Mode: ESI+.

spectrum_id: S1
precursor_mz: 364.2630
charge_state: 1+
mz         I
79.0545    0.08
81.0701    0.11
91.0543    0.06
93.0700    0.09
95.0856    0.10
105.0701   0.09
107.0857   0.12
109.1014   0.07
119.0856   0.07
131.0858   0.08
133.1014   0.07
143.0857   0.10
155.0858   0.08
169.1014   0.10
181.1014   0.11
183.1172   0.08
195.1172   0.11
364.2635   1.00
Best ion formula, uncertain: C25H34NO+. (p = 0.67). Eluted at 10.5 min.
Peak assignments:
- 79.0545 C6H7+
- 81.0701 C6H9+
- 91.0543 C7H7+
- 93.0700 C7H9+
- 95.0856 C7H11+
- 105.0701 C8H9+
- 107.0857 C8H11+
- 109.1014 C8H13+
- 119.0856 C9H11+
- 131.0858 C10H11+
- 133.1014 C10H13+
- 143.0857 C11H11+
- 155.0858 C12H11+
- 169.1014 C13H13+
- 181.1014 C14H13+
- 183.1172 C14H15+
- 195.1172 C15H15+
- 364.2635 C25H34NO+ (precursor)

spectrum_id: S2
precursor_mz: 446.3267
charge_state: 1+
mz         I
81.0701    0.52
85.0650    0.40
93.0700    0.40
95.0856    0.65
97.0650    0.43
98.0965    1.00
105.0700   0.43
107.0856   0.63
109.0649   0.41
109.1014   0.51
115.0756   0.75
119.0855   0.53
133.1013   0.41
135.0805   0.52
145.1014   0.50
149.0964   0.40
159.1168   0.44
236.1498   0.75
Small ions: 159.1168 C12H15+, 149.0964 C10H13O+, 145.1014 C11H13+, 135.0805 C9H11O+, 133.1013 C10H13+, 119.0855 C9H11+, 115.0756 C6H11O2+, 109.1014 C8H13+, 109.0649 C7H9O+, 107.0856 C8H11+, 105.0700 C8H9+, 98.0965 C6H12N+, 97.0650 C6H9O+, 95.0856 C7H11+, 93.0700 C7H9+, 85.0650 C5H9O+, 81.0701 C6H9+. No formula scored well. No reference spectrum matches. Eluted at 10.0 min.

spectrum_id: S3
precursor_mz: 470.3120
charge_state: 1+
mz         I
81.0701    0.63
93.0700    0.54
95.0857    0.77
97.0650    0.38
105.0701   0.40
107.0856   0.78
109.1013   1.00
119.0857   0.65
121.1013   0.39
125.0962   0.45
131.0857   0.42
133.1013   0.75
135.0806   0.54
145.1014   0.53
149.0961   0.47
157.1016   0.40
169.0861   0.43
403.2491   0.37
Likely formula C25H40O7 ([M+NH4]+, ion C25H44NO7+). (p = 0.84). Eluted at 10.3 min.
Peak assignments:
- 81.0701 C6H9+
- 93.0700 C7H9+
- 95.0857 C7H11+
- 97.0650 C6H9O+
- 105.0701 C8H9+
- 107.0856 C8H11+
- 109.1013 C8H13+
- 119.0857 C9H11+
- 121.1013 C9H13+
- 125.0962 C8H13O+
- 131.0857 C10H11+
- 133.1013 C10H13+
- 135.0806 C9H11O+
- 145.1014 C11H13+
- 149.0961 C10H13O+
- 157.1016 C12H13+
- 169.0861 C9H13O3+
- 403.2491 C24H35O5+

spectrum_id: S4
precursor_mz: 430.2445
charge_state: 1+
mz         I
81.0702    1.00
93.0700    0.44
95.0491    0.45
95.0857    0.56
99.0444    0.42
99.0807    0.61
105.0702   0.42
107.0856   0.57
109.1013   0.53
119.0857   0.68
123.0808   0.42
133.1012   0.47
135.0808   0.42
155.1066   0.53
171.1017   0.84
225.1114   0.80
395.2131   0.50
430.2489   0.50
Best ion formula, uncertain: C21H36NO8+. (p = 0.72). Eluted at 9.9 min.
Peak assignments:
- 81.0702 C6H9+
- 93.0700 C7H9+
- 95.0491 C6H7O+
- 95.0857 C7H11+
- 99.0444 C5H7O2+
- 99.0807 C6H11O+
- 105.0702 C8H9+
- 107.0856 C8H11+
- 109.1013 C8H13+
- 119.0857 C9H11+
- 123.0808 C8H11O+
- 133.1012 C10H13+
- 135.0808 C9H11O+
- 155.1066 C9H15O2+
- 171.1017 C9H15O3+
- 225.1114 C12H17O4+
- 430.2489 C21H36NO8+ (precursor)

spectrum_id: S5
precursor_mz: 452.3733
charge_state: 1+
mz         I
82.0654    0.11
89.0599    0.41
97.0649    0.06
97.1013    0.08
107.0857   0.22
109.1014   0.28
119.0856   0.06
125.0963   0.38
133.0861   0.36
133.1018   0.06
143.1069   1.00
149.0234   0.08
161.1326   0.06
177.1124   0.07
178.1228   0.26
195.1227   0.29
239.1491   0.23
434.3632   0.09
Best ion formula, uncertain: C27H50NO4+. (p = 0.82). Eluted at 10.9 min.
Peak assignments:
- 97.0649 C6H9O+
- 97.1013 C7H13+
- 107.0857 C8H11+
- 109.1014 C8H13+
- 119.0856 C9H11+
- 125.0963 C8H13O+
- 133.1018 C10H13+
- 143.1069 C8H15O2+
- 149.0234 C8H5O3+
- 161.1326 C12H17+
- 178.1228 C11H16NO+
- 434.3632 C27H48NO3+

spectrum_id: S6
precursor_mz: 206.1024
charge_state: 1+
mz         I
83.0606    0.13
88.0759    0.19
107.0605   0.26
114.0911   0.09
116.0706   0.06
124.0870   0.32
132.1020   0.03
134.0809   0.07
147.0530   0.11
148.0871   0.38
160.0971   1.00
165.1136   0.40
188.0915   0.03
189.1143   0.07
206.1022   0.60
Likely formula C8H15NO5 ([M+H]+, ion C8H16NO5+). Eluted at 13.0 min.

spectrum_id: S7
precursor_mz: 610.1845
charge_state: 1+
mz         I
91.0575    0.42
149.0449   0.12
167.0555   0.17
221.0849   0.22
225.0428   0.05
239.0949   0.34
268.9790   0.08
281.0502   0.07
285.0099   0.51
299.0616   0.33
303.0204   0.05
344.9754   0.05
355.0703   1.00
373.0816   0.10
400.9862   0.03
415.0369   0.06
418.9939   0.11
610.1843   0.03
Reads as siloxane background ion. (p = 0.95). Eluted at 12.9 min.

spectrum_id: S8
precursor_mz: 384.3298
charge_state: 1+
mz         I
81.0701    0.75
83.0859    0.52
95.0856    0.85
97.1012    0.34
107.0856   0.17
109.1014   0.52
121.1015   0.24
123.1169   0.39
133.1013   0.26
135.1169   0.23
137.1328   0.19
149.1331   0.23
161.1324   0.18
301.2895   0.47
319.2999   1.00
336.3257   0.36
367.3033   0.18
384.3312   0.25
Likely formula C23H45NOS ([M+H]+, ion C23H46NOS+). (p = 0.85). Eluted at 11.7 min.
Peak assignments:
- 81.0701 C6H9+
- 83.0859 C6H11+
- 95.0856 C7H11+
- 97.1012 C7H13+
- 107.0856 C8H11+
- 109.1014 C8H13+
- 121.1015 C9H13+
- 123.1169 C9H15+
- 133.1013 C10H13+
- 135.1169 C10H15+
- 137.1328 C10H17+
- 149.1331 C11H17+
- 161.1324 C12H17+
- 301.2895 C22H37+
- 319.2999 C22H39O+
- 336.3257 C22H42NO+
- 367.3033 C23H43OS+
- 384.3312 C23H46NOS+ (precursor)

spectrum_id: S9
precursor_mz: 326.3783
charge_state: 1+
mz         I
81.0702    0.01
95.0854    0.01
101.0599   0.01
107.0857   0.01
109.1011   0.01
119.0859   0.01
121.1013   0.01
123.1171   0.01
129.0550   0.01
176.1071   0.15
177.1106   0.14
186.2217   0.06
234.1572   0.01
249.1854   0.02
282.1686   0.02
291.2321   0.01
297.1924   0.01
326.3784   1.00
Best ion formula, uncertain: C22H48N+. This spectrum alone may not be enough to confirm it. Eluted at 10.4 min.

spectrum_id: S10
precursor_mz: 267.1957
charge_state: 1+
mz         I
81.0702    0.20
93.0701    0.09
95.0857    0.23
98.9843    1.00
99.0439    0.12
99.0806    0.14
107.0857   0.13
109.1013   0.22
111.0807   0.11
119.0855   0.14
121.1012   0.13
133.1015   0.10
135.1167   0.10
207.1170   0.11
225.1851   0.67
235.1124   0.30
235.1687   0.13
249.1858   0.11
Composition C16H27O3+; not identified further. (p = 0.98). Eluted at 10.3 min.
Peak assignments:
- 81.0702 C6H9+
- 93.0701 C7H9+
- 95.0857 C7H11+
- 99.0439 C5H7O2+
- 99.0806 C6H11O+
- 107.0857 C8H11+
- 109.1013 C8H13+
- 111.0807 C7H11O+
- 119.0855 C9H11+
- 121.1012 C9H13+
- 133.1015 C10H13+
- 135.1167 C10H15+
- 225.1851 C14H25O2+
- 235.1687 C15H23O2+
- 249.1858 C16H25O2+

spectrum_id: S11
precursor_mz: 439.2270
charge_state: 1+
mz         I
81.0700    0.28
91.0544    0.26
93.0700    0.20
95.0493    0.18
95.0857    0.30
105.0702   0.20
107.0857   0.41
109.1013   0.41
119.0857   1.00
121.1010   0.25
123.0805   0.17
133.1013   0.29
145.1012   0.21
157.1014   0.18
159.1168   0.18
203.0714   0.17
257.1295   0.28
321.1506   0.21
Tentative formulas, best first: C30H31O3+ (score 0.70, explains 86%). Under C30H31O3+: assigned ions: 203.0714 C12H11O3+, 159.1168 C12H15+, 157.1014 C12H13+, 145.1012 C11H13+, 133.1013 C10H13+, 123.0805 C8H11O+, 121.1010 C9H13+, 119.0857 C9H11+, 109.1013 C8H13+, 107.0857 C8H11+, 105.0702 C8H9+, 95.0857 C7H11+, 95.0493 C6H7O+, 93.0700 C7H9+, 91.0544 C7H7+, 81.0700 C6H9+. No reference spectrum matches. Eluted at 10.3 min.

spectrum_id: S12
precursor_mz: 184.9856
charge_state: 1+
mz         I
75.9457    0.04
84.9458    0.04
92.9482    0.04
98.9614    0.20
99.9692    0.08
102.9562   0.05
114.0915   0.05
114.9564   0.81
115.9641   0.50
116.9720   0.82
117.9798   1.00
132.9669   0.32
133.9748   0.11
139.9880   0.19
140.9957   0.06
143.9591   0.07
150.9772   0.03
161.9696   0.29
Reads as inorganic or metal-containing ion. (p = 0.80). Eluted at 12.6 min.

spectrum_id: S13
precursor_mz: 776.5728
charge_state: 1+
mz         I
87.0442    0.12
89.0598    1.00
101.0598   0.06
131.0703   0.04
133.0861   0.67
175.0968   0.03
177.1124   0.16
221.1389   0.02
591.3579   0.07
Best ion formula, uncertain: C38H82NO14+. Class: Organooxygen compounds. (p = 0.50). Eluted at 10.4 min.
Chance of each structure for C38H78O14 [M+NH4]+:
- CCCCCCCCCCCCOCCOCCOCCOCCOCCOCCOCCOCCOCCOCCOCCOCCOCCO, p=0.42
- something else, p=0.58
Peak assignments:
- 87.0442 C4H7O2+
- 89.0598 C4H9O2+
- 101.0598 C5H9O2+
- 131.0703 C6H11O3+
- 133.0861 C6H13O3+
- 177.1124 C8H17O4+
- 591.3579 C26H55O14+

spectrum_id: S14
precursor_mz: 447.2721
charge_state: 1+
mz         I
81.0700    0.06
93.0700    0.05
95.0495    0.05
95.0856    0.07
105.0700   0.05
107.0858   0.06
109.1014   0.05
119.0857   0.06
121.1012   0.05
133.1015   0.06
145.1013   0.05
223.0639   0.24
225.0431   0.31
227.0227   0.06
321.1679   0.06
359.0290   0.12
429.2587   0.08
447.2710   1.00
Composition C24H40NaO6+; not identified further. Another ion of the same compound would help confirm this. (p = 0.98). Eluted at 10.2 min.
Peak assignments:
- 81.0700 C6H9+
- 93.0700 C7H9+
- 95.0495 C6H7O+
- 95.0856 C7H11+
- 105.0700 C8H9+
- 107.0858 C8H11+
- 109.1014 C8H13+
- 119.0857 C9H11+
- 121.1012 C9H13+
- 133.1015 C10H13+
- 145.1013 C11H13+
- 321.1679 C16H26NaO5+
- 447.2710 C24H40NaO6+ (precursor)

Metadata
Source given for the study: Ocean Environmental Samples
MS platform: Q Exactive
Method: Q Exactive
Data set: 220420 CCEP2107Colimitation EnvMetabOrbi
